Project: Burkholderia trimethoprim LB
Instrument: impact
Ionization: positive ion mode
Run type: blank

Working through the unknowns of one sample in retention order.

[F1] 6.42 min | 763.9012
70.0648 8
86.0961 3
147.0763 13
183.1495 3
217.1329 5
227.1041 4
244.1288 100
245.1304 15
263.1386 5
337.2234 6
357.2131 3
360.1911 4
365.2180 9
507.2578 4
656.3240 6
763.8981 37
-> Fragments with one fitting formula: 147.0763 C5H11N2O3+, 70.0648 C4H8N+.

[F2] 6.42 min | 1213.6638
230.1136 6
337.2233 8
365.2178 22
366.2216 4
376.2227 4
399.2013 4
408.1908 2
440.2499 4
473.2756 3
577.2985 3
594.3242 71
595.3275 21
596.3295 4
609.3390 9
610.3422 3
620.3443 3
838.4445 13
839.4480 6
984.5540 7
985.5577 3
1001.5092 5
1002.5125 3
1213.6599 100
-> Best ion formula, uncertain: C61H89N12O14+.

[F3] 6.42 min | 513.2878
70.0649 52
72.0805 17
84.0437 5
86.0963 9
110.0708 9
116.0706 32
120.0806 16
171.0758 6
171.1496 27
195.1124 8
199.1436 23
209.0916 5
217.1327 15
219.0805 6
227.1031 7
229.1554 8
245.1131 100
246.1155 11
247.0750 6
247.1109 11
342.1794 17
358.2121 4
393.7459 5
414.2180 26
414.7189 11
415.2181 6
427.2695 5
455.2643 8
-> Fragments with one fitting formula: 171.1496 C9H19N2O+, 171.0758 C7H11N2O3+, 116.0706 C5H10NO2+, 110.0708 C5H8N3+, 86.0963 C5H12N+, 84.0437 C4H6NO+, 72.0805 C4H10N+, 70.0649 C4H8N+. Possible markers: 70.0649 (proline immonium).

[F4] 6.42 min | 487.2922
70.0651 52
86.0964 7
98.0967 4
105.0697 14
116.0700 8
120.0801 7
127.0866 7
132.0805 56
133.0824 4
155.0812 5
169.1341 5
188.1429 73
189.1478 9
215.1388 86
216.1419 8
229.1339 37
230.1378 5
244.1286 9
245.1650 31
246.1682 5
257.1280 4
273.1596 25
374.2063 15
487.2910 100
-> C26H39N4O5+; most likely C26H38N4O5 as [M+H]+. No structure assigned. This scan alone may not settle the call.
Peak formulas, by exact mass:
70.0651: C4H8N+
86.0964: C5H12N+
98.0967: C6H12N+
105.0697: C8H9+
116.0700: C5H10NO2+
127.0866: C6H11N2O+
132.0805: C9H10N+
155.0812: C7H11N2O2+
169.1341: C9H17N2O+
188.1429: C13H18N+
215.1388: C10H19N2O3+
229.1339: C14H17N2O+
244.1286: C10H18N3O4+
245.1650: C15H21N2O+
257.1280: C15H17N2O2+
273.1596: C16H21N2O2+
374.2063: C20H28N3O4+
487.2910: precursor

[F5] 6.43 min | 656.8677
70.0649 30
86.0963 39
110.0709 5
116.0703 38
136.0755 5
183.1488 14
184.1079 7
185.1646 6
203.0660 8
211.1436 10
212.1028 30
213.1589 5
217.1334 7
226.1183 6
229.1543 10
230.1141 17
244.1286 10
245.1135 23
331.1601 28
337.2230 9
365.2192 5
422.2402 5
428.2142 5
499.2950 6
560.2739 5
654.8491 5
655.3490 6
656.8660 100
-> Fragments with one fitting formula: 136.0755 C8H10NO+, 116.0703 C5H10NO2+, 110.0709 C5H8N3+, 86.0963 C5H12N+, 70.0649 C4H8N+. Possible markers: 86.0963 (leucine or isoleucine immonium), 70.0649 (proline immonium).

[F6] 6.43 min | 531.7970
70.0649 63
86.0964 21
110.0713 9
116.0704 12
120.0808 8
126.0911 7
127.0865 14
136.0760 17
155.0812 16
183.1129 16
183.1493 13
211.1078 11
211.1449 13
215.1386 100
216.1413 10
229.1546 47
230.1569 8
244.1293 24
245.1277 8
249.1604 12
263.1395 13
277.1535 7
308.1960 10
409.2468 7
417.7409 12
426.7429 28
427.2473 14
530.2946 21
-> Fragments with one fitting formula: 155.0812 C7H11N2O2+, 136.0760 C8H10NO+, 127.0865 C6H11N2O+, 126.0911 C7H12NO+, 116.0704 C5H10NO2+, 110.0713 C5H8N3+, 86.0964 C5H12N+, 70.0649 C4H8N+. Possible markers: 136.0760 (tyrosine immonium), 86.0964 (leucine or isoleucine immonium), 70.0649 (proline immonium).

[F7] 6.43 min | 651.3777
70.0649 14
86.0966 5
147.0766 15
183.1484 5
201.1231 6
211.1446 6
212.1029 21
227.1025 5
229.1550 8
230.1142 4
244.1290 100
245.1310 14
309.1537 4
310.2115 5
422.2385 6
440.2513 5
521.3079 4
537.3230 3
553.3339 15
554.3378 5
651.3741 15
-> Fragments with one fitting formula: 147.0766 C5H11N2O3+, 86.0966 C5H12N+, 70.0649 C4H8N+.

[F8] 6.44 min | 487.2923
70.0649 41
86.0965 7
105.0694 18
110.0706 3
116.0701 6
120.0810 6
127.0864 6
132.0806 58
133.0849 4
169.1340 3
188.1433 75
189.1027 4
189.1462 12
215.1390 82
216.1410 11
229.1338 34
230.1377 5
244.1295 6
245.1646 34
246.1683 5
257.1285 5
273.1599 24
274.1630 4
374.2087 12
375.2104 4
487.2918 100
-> C26H39N4O5+; most likely C26H38N4O5 as [M+H]+. No structure assigned. This scan alone may not settle the call.
Peak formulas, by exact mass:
70.0649: C4H8N+
86.0965: C5H12N+
105.0694: C8H9+
110.0706: C5H8N3+
116.0701: C5H10NO2+
127.0864: C6H11N2O+
132.0806: C9H10N+
188.1433: C13H18N+
189.1027: C11H13N2O+
215.1390: C10H19N2O3+
229.1338: C14H17N2O+
244.1295: C10H18N3O4+
245.1646: C15H21N2O+
257.1285: C15H17N2O2+
273.1599: C16H21N2O2+
487.2918: precursor

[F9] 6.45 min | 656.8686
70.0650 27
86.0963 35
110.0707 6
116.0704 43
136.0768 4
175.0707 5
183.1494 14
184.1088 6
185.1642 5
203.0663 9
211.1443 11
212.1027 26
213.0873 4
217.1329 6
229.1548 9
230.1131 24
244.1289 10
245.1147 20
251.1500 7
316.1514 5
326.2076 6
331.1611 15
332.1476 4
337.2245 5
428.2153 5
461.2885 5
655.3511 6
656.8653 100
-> Fragments with one fitting formula: 116.0704 C5H10NO2+, 110.0707 C5H8N3+, 86.0963 C5H12N+, 70.0650 C4H8N+. Possible markers: 86.0963 (leucine or isoleucine immonium), 70.0650 (proline immonium).

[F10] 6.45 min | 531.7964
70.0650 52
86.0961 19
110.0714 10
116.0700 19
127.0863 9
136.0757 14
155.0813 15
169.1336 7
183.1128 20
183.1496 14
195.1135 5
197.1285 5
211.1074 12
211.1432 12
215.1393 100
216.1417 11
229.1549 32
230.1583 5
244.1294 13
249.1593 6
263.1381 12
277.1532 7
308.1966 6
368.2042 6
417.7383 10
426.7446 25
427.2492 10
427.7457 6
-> Fragments with one fitting formula: 169.1336 C9H17N2O+, 155.0813 C7H11N2O2+, 136.0757 C8H10NO+, 127.0863 C6H11N2O+, 116.0700 C5H10NO2+, 110.0714 C5H8N3+, 86.0961 C5H12N+, 70.0650 C4H8N+. Possible markers: 86.0961 (leucine or isoleucine immonium), 70.0650 (proline immonium).

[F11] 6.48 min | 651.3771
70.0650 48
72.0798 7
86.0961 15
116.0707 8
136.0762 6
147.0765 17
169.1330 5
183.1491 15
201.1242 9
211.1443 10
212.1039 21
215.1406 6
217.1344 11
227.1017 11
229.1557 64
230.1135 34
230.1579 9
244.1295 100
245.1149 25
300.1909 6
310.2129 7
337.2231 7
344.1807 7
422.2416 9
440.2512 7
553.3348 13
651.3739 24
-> Fragments with one fitting formula: 147.0765 C5H11N2O3+, 136.0762 C8H10NO+, 116.0707 C5H10NO2+, 86.0961 C5H12N+, 70.0650 C4H8N+. Possible markers: 70.0650 (proline immonium).

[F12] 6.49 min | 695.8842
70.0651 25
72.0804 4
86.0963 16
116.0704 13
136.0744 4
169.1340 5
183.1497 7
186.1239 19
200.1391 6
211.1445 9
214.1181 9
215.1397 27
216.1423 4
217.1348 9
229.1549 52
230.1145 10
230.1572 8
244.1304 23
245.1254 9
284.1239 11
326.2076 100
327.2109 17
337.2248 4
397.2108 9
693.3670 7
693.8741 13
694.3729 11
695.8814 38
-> Fragments with one fitting formula: 116.0704 C5H10NO2+, 86.0963 C5H12N+, 70.0651 C4H8N+. Possible markers: 86.0963 (leucine or isoleucine immonium), 70.0651 (proline immonium).

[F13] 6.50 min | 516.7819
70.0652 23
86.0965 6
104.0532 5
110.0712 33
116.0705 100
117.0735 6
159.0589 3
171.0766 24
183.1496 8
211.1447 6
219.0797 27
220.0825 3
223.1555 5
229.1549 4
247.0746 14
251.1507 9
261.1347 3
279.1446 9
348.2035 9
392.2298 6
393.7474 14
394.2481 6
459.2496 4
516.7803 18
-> Fragments with one fitting formula: 171.0766 C7H11N2O3+, 116.0705 C5H10NO2+, 110.0712 C5H8N3+, 86.0965 C5H12N+, 70.0652 C4H8N+. Possible markers: 110.0712 (histidine immonium), 70.0652 (proline immonium).

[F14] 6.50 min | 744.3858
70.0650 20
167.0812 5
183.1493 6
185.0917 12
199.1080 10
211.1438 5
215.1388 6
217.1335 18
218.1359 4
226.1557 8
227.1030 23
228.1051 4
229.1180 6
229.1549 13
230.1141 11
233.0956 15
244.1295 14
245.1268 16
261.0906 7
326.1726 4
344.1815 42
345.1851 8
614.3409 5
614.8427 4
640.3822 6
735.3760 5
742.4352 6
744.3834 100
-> Fragments with one fitting formula: 167.0812 C8H11N2O2+, 70.0650 C4H8N+. Possible markers: 70.0650 (proline immonium).

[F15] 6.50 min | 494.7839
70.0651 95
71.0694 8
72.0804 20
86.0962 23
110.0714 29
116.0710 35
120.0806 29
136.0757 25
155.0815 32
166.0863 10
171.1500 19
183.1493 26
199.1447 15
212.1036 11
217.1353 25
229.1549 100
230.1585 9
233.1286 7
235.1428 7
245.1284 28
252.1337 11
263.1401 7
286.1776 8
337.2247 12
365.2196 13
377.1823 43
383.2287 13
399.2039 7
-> Fragments with one fitting formula: 155.0815 C7H11N2O2+, 136.0757 C8H10NO+, 116.0710 C5H10NO2+, 110.0714 C5H8N3+, 86.0962 C5H12N+, 72.0804 C4H10N+, 70.0651 C4H8N+. Possible markers: 136.0757 (tyrosine immonium), 110.0714 (histidine immonium), 86.0962 (leucine or isoleucine immonium).

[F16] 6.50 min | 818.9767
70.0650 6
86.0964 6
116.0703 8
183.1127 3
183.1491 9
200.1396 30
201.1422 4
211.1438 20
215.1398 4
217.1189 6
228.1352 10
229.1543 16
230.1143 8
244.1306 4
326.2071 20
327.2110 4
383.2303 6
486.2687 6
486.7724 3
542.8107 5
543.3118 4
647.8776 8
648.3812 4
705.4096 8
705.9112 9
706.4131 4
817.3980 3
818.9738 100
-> Fragments with one fitting formula: 116.0703 C5H10NO2+, 86.0964 C5H12N+, 70.0650 C4H8N+. Possible markers: 86.0964 (leucine or isoleucine immonium), 70.0650 (proline immonium).

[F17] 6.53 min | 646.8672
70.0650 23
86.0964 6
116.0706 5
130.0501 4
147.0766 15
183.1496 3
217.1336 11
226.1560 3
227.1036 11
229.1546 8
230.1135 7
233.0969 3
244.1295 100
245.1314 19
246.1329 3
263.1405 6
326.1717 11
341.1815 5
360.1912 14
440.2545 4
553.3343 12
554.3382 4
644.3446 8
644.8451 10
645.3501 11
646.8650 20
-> Fragments with one fitting formula: 147.0766 C5H11N2O3+, 116.0706 C5H10NO2+, 86.0964 C5H12N+, 70.0650 C4H8N+. Possible markers: 70.0650 (proline immonium).

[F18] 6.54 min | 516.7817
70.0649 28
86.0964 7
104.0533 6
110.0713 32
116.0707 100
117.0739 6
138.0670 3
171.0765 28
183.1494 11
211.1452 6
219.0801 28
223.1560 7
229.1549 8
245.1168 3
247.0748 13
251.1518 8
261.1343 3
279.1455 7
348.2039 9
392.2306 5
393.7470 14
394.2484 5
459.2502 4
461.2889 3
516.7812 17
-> Fragments with one fitting formula: 171.0765 C7H11N2O3+, 116.0707 C5H10NO2+, 110.0713 C5H8N3+, 86.0964 C5H12N+, 70.0649 C4H8N+. Possible markers: 110.0713 (histidine immonium), 70.0649 (proline immonium).

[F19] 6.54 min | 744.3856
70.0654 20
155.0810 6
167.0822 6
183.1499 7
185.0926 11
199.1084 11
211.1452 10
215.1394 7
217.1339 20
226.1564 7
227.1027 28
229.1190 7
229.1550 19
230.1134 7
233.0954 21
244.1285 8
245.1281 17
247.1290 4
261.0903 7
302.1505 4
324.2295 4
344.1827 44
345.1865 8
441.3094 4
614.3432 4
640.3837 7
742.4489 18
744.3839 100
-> Fragments with one fitting formula: 70.0654 C4H8N+. Possible markers: 70.0654 (proline immonium).
